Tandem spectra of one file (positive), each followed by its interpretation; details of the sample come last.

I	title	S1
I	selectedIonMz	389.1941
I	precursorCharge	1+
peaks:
81.0704, 5 [C6H9+]; 95.0499, 3 [C6H7O+]; 95.0857, 4 [C7H11+]; 105.0703, 5 [C8H9+]
107.0856, 5 [C8H11+]; 109.0652, 5 [C7H9O+]; 109.1013, 3 [C8H13+]; 119.0857, 6 [C9H11+]
121.0651, 3 [C8H9O+]; 121.1010, 3 [C9H13+]; 125.0599, 4 [C7H9O2+]; 131.0860, 3 [C10H11+]
133.1012, 3; 135.0804, 4 [C9H11O+]; 145.1010, 5 [C11H13+]; 147.0808, 3 [C10H11O+]
151.0751, 3 [C9H11O2+]; 157.1010, 5 [C12H13+]; 159.0807, 3 [C11H11O+]; 159.1168, 4 [C12H15+]
161.0961, 3 [C11H13O+]; 171.1165, 4 [C13H15+]; 173.0965, 3 [C12H13O+]; 175.1119, 3 [C12H15O+]
177.0907, 3 [C11H13O2+]; 195.1173, 3 [C15H15+]; 237.1291, 3; 243.1507, 7
307.1685, 3; 311.1649, 3 [C20H23O3+ loss of H7NaO3]; 327.1935, 3 [C19H28NaO3+ loss of CH2O3]; 343.1897, 4 [C19H28NaO4+ loss of CH2O2]
353.1740, 4; 353.2122, 4; 371.1821, 11; 389.1932, 100 [C20H30NaO6+ (precursor)]
Assignment: Best ion formula, uncertain: C20H30NaO6+. A better scan would help confirm this. Estimated probability 0.86. RT = 7.9 min

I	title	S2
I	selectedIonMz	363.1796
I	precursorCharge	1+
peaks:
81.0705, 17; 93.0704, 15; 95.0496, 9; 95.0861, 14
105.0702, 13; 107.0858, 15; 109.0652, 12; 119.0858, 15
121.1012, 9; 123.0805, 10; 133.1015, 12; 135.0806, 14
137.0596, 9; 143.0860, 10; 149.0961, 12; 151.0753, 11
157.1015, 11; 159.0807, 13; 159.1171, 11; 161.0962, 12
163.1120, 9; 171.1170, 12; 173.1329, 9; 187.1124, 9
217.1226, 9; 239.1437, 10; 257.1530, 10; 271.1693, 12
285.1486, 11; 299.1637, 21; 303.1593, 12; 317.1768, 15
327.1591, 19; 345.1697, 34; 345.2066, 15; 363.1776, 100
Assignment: Neutral losses: H2O to 345.1697, 2 H2O to 327.1591, C2H4O2 to 303.1593, CH2O2 + H2O to 299.1637. Fragments with one fitting formula: 173.1329 C13H17+, 171.1170 C13H15+, 163.1120 C11H15O+, 159.1171 C12H15+, 157.1015 C12H13+, 149.0961 C10H13O+, 143.0860 C11H11+, 135.0806 C9H11O+, 123.0805 C8H11O+, 121.1012 C9H13+, 119.0858 C9H11+, 109.0652 C7H9O+, 107.0858 C8H11+, 105.0702 C8H9+, 95.0861 C7H11+, 95.0496 C6H7O+, 93.0704 C7H9+, 81.0705 C6H9+. RT = 8.0 min

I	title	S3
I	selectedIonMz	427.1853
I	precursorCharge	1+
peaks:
81.0705, 2; 83.0494, 2; 91.0546, 2; 93.0703, 3
95.0861, 3; 100.0398, 5 [C4H6NO2+]; 101.0601, 37 [C5H9O2+]; 102.0633, 11
107.0503, 2; 109.0650, 3; 109.1015, 2; 133.1015, 2
135.0805, 13 [C9H11O+]; 137.0956, 2; 143.0852, 2; 145.0650, 2
145.1012, 5 [C11H13+]; 147.0802, 7 [C10H11O+]; 155.0858, 3; 161.0963, 9 [C11H13O+]
173.0961, 30 [C12H13O+]; 199.1124, 2; 223.0939, 3; 227.0895, 5
234.1124, 100 [C13H16NO3+]; 327.1414, 3; 386.1640, 2
Assignment: Tentatively CC(C)(c1ccc(OCC2CNC(=O)O2)cc1)c1ccc(OCC2CNC(=O)O2)cc1 (C23H26N2O6, [M+H]+). Estimated probability 0.50. RT = 8.1 min.
Ranked candidates for C23H26N2O6 [M+H]+: 0.50 CC(C)(c1ccc(OCC2CNC(=O)O2)cc1)c1ccc(OCC2CNC(=O)O2)cc1; 0.03 CC(C)(c1ccc(OCC2COC(=N)O2)cc1)c1ccc(OCC2COC(=N)O2)cc1 (in silico); 0.47 something else

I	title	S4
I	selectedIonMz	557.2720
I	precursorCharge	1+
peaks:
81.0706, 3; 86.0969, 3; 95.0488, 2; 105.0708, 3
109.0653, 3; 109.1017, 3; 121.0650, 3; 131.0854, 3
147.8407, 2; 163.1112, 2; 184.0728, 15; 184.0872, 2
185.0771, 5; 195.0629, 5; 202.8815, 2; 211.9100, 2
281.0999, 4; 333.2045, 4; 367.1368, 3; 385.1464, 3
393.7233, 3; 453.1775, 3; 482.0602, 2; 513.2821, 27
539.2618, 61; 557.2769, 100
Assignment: Fragments with one fitting formula: 121.0650 C8H9O+, 109.0653 C7H9O+. RT = 8.2 min

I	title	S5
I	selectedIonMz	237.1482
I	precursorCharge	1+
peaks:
81.0706, 11 [C6H9+]; 83.0498, 25 [C5H7O+]; 83.0861, 22 [C6H11+]; 93.0704, 22 [C7H9+]
95.0860, 23 [C7H11+]; 105.0703, 13 [C8H9+]; 107.0858, 32 [C8H11+]; 109.0652, 14 [C7H9O+]
109.1014, 23 [C8H13+]; 111.0444, 21 [C6H7O2+]; 111.0808, 10 [C7H11O+]; 119.0859, 16 [C9H11+]
121.0649, 11 [C8H9O+]; 121.1014, 30 [C9H13+]; 123.0805, 11 [C8H11O+]; 131.0854, 13 [C10H11+]
133.1012, 21; 135.0806, 18 [C9H11O+]; 137.0961, 19 [C9H13O+]; 145.1013, 13 [C11H13+ loss of C3H8O3]
149.0962, 12 [C10H13O+ loss of C4H8O2]; 149.1325, 35 [C11H17+ loss of C3H4O3]; 153.0910, 16 [C9H13O2+ loss of C5H8O]; 159.1169, 31 [C12H15+ loss of C2H6O3]
161.0959, 19 [C11H13O+ loss of C3H8O2]; 173.1326, 22 [C13H17+ loss of CH2O2 + H2O]; 177.0910, 15 [C11H13O2+ loss of C3H8O]; 177.1274, 37 [C12H17O+ loss of C2H4O2]
179.1067, 49 [C11H15O2+ loss of C3H6O]; 191.1432, 21 [C13H19O+ loss of CH2O2]; 192.0807, 11; 194.0965, 60
195.1379, 45 [C12H19O2+ loss of C2H2O]; 201.1270, 12 [C14H17O+ loss of 2 H2O]; 219.1377, 43 [C14H19O2+ loss of H2O]; 237.1477, 100 [C14H21O3+ (precursor)]
Assignment: C14H21O3+; most likely C14H20O3 as [M+H]+. No structure assigned. Estimated probability 0.76. RT = 8.2 min

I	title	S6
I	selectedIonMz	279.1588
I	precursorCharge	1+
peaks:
79.0548, 28 [C6H7+]; 80.9484, 24; 81.0705, 21 [C6H9+]; 91.0548, 21 [C7H7+]
93.0702, 37 [C7H9+]; 95.0861, 20 [C7H11+]; 97.0651, 16 [C6H9O+]; 105.0703, 16 [C8H9+]
107.0860, 23 [C8H11+]; 109.0651, 19 [C7H9O+]; 111.0808, 20 [C7H11O+]; 119.0860, 27 [C9H11+]
121.0650, 25 [C8H9O+]; 131.0855, 25 [C10H11+]; 133.1012, 19; 135.0803, 22 [C9H11O+]
139.0753, 45 [C8H11O2+]; 145.1012, 25 [C11H13+]; 149.0965, 20 [C10H13O+]; 155.1066, 22 [C9H15O2+]
159.1167, 25 [C12H15+]; 167.0711, 18 [C9H11O3+]; 173.0961, 17 [C12H13O+]; 173.1324, 27 [C13H17+]
177.0911, 20 [C11H13O2+]; 187.1122, 25 [C13H15O+ loss of C3H8O3]; 201.1272, 23 [C14H17O+ loss of C2H6O3]; 215.1430, 30 [C15H19O+ loss of CH2O2 + H2O]
219.0567, 100; 219.1378, 28 [C14H19O2+ loss of C2H4O2]; 233.1530, 38; 236.1306, 89
237.1386, 90; 243.1366, 24; 261.1489, 56 [C16H21O3+ loss of H2O]; 279.1581, 85 [C16H23O4+ (precursor)]
Assignment: Composition C16H23O4+; not identified further. Estimated probability 0.99. RT = 8.2 min

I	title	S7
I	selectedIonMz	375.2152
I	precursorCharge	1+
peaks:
79.0549, 3 [C6H7+]; 81.0705, 3 [C6H9+]; 85.0766, 6; 91.0548, 3 [C7H7+]
93.0707, 3 [C7H9+]; 95.0497, 3 [C6H7O+]; 95.0860, 4 [C7H11+]; 105.0704, 5 [C8H9+]
107.0858, 6 [C8H11+]; 109.0653, 5 [C7H9O+]; 109.1015, 4 [C8H13+]; 119.0860, 5 [C9H11+]
121.0653, 3 [C8H9O+]; 121.1015, 4 [C9H13+]; 123.0808, 3 [C8H11O+]; 131.0858, 5 [C10H11+]
133.1017, 3; 135.0804, 5 [C9H11O+]; 143.0858, 3 [C11H11+]; 145.1014, 6 [C11H13+]
147.0805, 3 [C10H11O+]; 151.0754, 4 [C9H11O2+]; 157.1016, 4 [C12H13+]; 159.0806, 3 [C11H11O+]
159.1174, 3 [C12H15+]; 173.0964, 4 [C12H13O+]; 177.0915, 3 [C11H13O2+]; 219.1006, 3 [C11H16NaO3+]
270.2428, 21; 329.1754, 4; 331.1882, 3 [C18H28NaO4+ loss of C2H4O]; 339.1961, 4
343.1518, 3; 357.1693, 5; 357.2061, 7; 375.2151, 100 [C20H32NaO5+ (precursor)]
Assignment: Best ion formula, uncertain: C20H32NaO5+. Estimated probability 0.73. RT = 8.3 min

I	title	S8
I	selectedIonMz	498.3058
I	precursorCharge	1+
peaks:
85.0290, 4; 86.0606, 30 [C4H8NO+]; 98.0606, 9 [C5H8NO+]; 110.0604, 8 [C6H8NO+]
112.0759, 3; 140.0706, 6 [C7H10NO2+]; 158.0811, 12 [C7H12NO3+]; 176.0918, 100 [C7H14NO4+]
Assignment: Best ion formula, uncertain: C26H44NO8+. Estimated probability 0.69. RT = 8.3 min

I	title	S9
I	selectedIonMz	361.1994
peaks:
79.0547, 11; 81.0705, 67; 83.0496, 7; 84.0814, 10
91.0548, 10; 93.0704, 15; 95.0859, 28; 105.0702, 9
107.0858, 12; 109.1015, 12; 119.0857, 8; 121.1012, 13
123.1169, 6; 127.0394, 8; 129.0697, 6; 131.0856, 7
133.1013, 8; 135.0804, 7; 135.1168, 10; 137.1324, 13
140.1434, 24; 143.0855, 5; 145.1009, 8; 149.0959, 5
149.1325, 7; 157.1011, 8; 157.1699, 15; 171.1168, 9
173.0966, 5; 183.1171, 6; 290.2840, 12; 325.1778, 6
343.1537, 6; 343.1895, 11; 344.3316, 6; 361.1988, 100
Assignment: Neutral losses: H2O to 343.1895. Fragments with one fitting formula: 171.1168 C13H15+, 157.1699 C9H21N2+, 157.1011 C12H13+, 149.1325 C11H17+, 143.0855 C11H11+, 140.1434 C9H18N+, 137.1324 C10H17+, 135.1168 C10H15+, 135.0804 C9H11O+, 131.0856 C10H11+, 129.0697 C10H9+, 127.0394 C6H7O3+, 123.1169 C9H15+, 121.1012 C9H13+, 119.0857 C9H11+, 109.1015 C8H13+, 107.0858 C8H11+, 105.0702 C8H9+, 95.0859 C7H11+, 93.0704 C7H9+, 91.0548 C7H7+, 84.0814 C5H10N+, 83.0496 C5H7O+, 81.0705 C6H9+, 79.0547 C6H7+. Candidate ion formulas, none certain: C20H26N4NaO+ 0.09. RT = 8.3 min

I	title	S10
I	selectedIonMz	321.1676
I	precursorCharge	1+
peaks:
79.0548, 3 [C6H7+]; 81.0707, 5 [C6H9+]; 93.0704, 4 [C7H9+]; 95.0860, 8 [C7H11+]
105.0703, 4 [C8H9+]; 107.0858, 5 [C8H11+]; 109.0651, 5 [C7H9O+]; 109.1014, 5 [C8H13+]
119.0859, 5 [C9H11+]; 121.1014, 3 [C9H13+]; 123.0808, 4 [C8H11O+]; 131.0858, 5 [C10H11+]
133.1014, 4; 135.0808, 4 [C9H11O+]; 145.1012, 6 [C11H13+]; 147.0805, 4 [C10H11O+]
147.1170, 3 [C11H15+]; 149.0962, 4 [C10H13O+]; 159.0809, 4 [C11H11O+]; 159.1168, 6 [C12H15+]
161.0963, 4 [C11H13O+]; 171.1172, 4 [C13H15+]; 173.0963, 4 [C12H13O+]; 173.1328, 4 [C13H17+]
215.1440, 3 [C15H19O+]; 229.1225, 4 [C15H17O2+ loss of CH9NaO3]; 243.1389, 3 [C16H19O2+ loss of H7NaO3]; 257.1523, 5 [C15H22NaO2+ loss of CH2O2 + H2O]
261.1484, 6 [C16H21O3+ loss of H5NaO2]; 275.1648, 5; 279.0956, 4; 285.1851, 4
289.1518, 3; 303.1594, 11; 303.1960, 7; 321.1681, 100 [C16H26NaO5+ (precursor)]
Assignment: Best ion formula, uncertain: C16H26NaO5+. A better scan would help confirm this. Estimated probability 0.62. RT = 8.4 min

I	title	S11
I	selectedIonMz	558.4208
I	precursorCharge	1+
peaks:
93.0704, 3; 97.0651, 3; 99.0809, 5 [C6H11O+]; 101.0965, 5 [C6H13O+]
104.1075, 6; 115.0757, 13 [C6H11O2+]; 117.0912, 100 [C6H13O2+]; 125.0000, 2
171.1380, 5 [C10H19O2+]; 175.1329, 42 [C9H19O3+]; 184.0736, 16 [C9H12O4+•]; 233.1745, 15 [C12H25O4+]
291.2169, 3; 447.3448, 2; 541.3942, 4 [C27H57O10+ loss of NH3]
Assignment: Tentatively PPG (9), CC(O)COC(C)COC(C)COC(C)COC(C)COC(C)COC(C)COC(C)COC(C)CO (C27H56O10, [M+NH4]+). Likely class: Organooxygen compounds. Estimated probability 0.66. RT = 8.4 min.
Ranked candidates for C27H56O10 [M+NH4]+: 0.66 PPG (9), CC(O)COC(C)COC(C)COC(C)COC(C)COC(C)COC(C)COC(C)COC(C)CO; 0.34 something else

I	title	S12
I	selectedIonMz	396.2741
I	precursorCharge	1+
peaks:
79.0548, 58 [C6H7+]; 81.0705, 63 [C6H9+]; 91.0547, 99 [C7H7+]; 93.0703, 76 [C7H9+]
95.0858, 38 [C7H11+]; 105.0702, 65 [C8H9+]; 107.0857, 59 [C8H11+]; 117.0701, 84 [C9H9+]
119.0856, 88 [C9H11+]; 121.1013, 36 [C9H13+]; 129.0700, 72 [C10H9+]; 131.0856, 100 [C10H11+]
133.1011, 45; 135.0804, 32 [C9H11O+]; 141.0698, 59 [C11H9+]; 143.0855, 76 [C11H11+]
145.1012, 85 [C11H13+]; 147.0802, 44 [C10H11O+]; 149.0961, 31 [C10H13O+]; 155.0856, 34 [C12H11+]
155.1063, 33 [C9H15O2+]; 157.1010, 54 [C12H13+]; 159.1165, 55 [C12H15+]; 161.0963, 26 [C11H13O+]
167.0852, 30 [C13H11+]; 169.1009, 76 [C13H13+]; 171.1164, 54 [C13H15+]; 181.1011, 37 [C14H13+]
183.1166, 47 [C14H15+]; 185.1326, 39 [C14H17+]; 187.1114, 36 [C13H15O+]; 205.1225, 27 [C13H17O2+]
209.1329, 37 [C16H17+]; 273.1485, 30; 347.1848, 48; 355.1501, 30
Assignment: C22H38NO5+; most likely C22H34O5 as [M+NH4]+. No structure assigned. Estimated probability 0.89. RT = 8.4 min

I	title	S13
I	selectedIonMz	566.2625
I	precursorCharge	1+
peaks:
79.0548, 22 [C6H7+]; 81.0705, 30 [C6H9+]; 85.0653, 9 [C5H9O+]; 91.0546, 44 [C7H7+]
93.0703, 31 [C7H9+]; 95.0860, 14 [C7H11+]; 99.0808, 12 [C6H11O+]; 105.0703, 38 [C8H9+]
107.0859, 21 [C8H11+]; 117.0704, 14 [C9H9+]; 119.0857, 42 [C9H11+]; 121.1014, 47 [C9H13+]
127.0393, 8 [C6H7O3+]; 129.0703, 12 [C10H9+]; 131.0856, 49 [C10H11+]; 133.1012, 95
135.0807, 10 [C9H11O+]; 135.1168, 32 [C10H15+]; 143.0856, 9 [C11H11+]; 145.1011, 37 [C11H13+]
147.1168, 70 [C11H15+]; 149.0965, 13 [C10H13O+]; 151.1119, 7 [C10H15O+]; 157.1012, 25 [C12H13+]
159.1174, 17 [C12H15+]; 161.1329, 7 [C12H17+]; 171.1169, 34 [C13H15+]; 184.0733, 13 [C9H12O4+•]
185.1328, 12 [C14H17+]; 187.1487, 9 [C14H19+]; 189.1275, 7 [C13H17O+]; 203.1795, 19 [C15H23+]
213.1637, 100 [C16H21+]; 231.1742, 87 [C16H23O+]; 305.2102, 9; 323.2224, 19 [C19H31O4+]
Assignment: A weak lead: SQMG 16:4, C25H40O11S, [M+NH4]+. Estimated probability 0.56. RT = 8.5 min

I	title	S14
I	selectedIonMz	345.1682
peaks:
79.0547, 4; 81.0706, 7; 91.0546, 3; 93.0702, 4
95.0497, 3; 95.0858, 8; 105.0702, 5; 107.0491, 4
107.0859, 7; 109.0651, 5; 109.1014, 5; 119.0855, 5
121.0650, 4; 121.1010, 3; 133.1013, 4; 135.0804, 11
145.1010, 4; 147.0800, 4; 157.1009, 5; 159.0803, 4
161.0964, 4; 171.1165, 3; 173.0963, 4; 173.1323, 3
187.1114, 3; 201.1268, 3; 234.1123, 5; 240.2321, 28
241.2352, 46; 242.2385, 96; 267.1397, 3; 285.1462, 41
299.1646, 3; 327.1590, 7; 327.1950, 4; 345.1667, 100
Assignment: Fragments with one fitting formula: 135.0804 C9H11O+, 109.0651 C7H9O+, 107.0859 C8H11+, 105.0702 C8H9+, 95.0858 C7H11+, 81.0706 C6H9+. RT = 8.5 min

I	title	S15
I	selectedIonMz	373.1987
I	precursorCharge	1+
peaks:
79.0547, 38 [C6H7+]; 81.0703, 51 [C6H9+]; 91.0546, 49 [C7H7+]; 93.0704, 57 [C7H9+]
95.0494, 48 [C6H7O+]; 95.0861, 47 [C7H11+]; 97.0651, 42 [C6H9O+]; 105.0704, 37 [C8H9+]
107.0858, 34 [C8H11+]; 109.0651, 38 [C7H9O+]; 109.1013, 61 [C8H13+]; 119.0860, 51 [C9H11+]
121.1011, 37 [C9H13+]; 123.0806, 30 [C8H11O+]; 131.0856, 55 [C10H11+]; 133.1013, 41
135.0806, 70 [C9H11O+]; 137.0963, 33 [C9H13O+]; 143.0856, 34 [C11H11+]; 145.1012, 39 [C11H13+]
149.0960, 42 [C10H13O+]; 157.1011, 34 [C12H13+]; 159.0804, 45 [C11H11O+]; 161.0965, 44 [C11H13O+]
163.0750, 35 [C10H11O2+]; 171.1168, 38 [C13H15+]; 173.0964, 39 [C12H13O+]; 177.0914, 39 [C11H13O2+]
270.2422, 80; 329.1760, 32; 331.1874, 34; 334.1687, 100
339.1586, 31; 339.1957, 46; 357.1676, 48 [C19H26NaO5+ loss of CH4]; 357.2055, 86
Assignment: Best ion formula, uncertain: C20H30NaO5+. A better scan would help confirm this. Estimated probability 0.68. RT = 8.5 min.
Ranked candidates for C20H30O5 [M+Na]+: 0.21 Andrographolide, C=C1CCC2C(C)(CO)C(O)CCC2(C)C1CC=C1C(=O)OCC1O; 0.03 C=C1CCC2C(C)(CO)C(O)CCC2(C)C1CC(O)C1=CCOC1=O; 0.76 something else

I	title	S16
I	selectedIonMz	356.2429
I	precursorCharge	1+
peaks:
81.0705, 21 [C6H9+]; 91.0548, 15 [C7H7+]; 93.0704, 22 [C7H9+]; 95.0860, 20 [C7H11+]
105.0701, 18 [C8H9+]; 107.0858, 28 [C8H11+]; 109.1016, 21 [C8H13+]; 117.0549, 63 [C5H9O3+]
119.0857, 19 [C9H11+]; 121.1013, 33 [C9H13+]; 126.0222, 65; 131.0855, 16 [C10H11+]
133.1016, 47; 135.1169, 23 [C10H15+]; 145.1011, 18 [C11H13+]; 147.1170, 27 [C11H15+]
163.1113, 15 [C11H15O+]; 189.1641, 15 [C14H21+]; 195.1382, 34 [C12H19O2+]; 209.1171, 62 [C12H17O3+]
213.1641, 25 [C16H21+]; 231.1748, 29 [C16H23O+]; 237.1123, 60; 255.1219, 16
261.1491, 29 [C16H21O3+ loss of C3H13NO2]; 263.1647, 15 [C16H23O3+ loss of C3H11NO2]; 265.1806, 23 [C16H25O3+ loss of C3H9NO2]; 275.1639, 43 [C17H23O3+ loss of C2H11NO2]
293.1742, 51; 307.1544, 32; 311.1849, 75; 315.1568, 100
315.1940, 16; 321.1352, 16; 321.1699, 76; 339.1796, 16
Assignment: C19H34NO5+; most likely C19H30O5 as [M+NH4]+. No structure assigned. A better scan would help confirm this. Estimated probability 0.89. RT = 8.6 min

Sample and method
Source given for the study: environmental samples
Mass spectrometer: Q Exactive
Preparation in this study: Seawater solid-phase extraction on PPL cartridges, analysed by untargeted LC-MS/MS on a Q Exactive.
Extract: PPL solid-phase extraction
Material: coastal sea water DOM
Data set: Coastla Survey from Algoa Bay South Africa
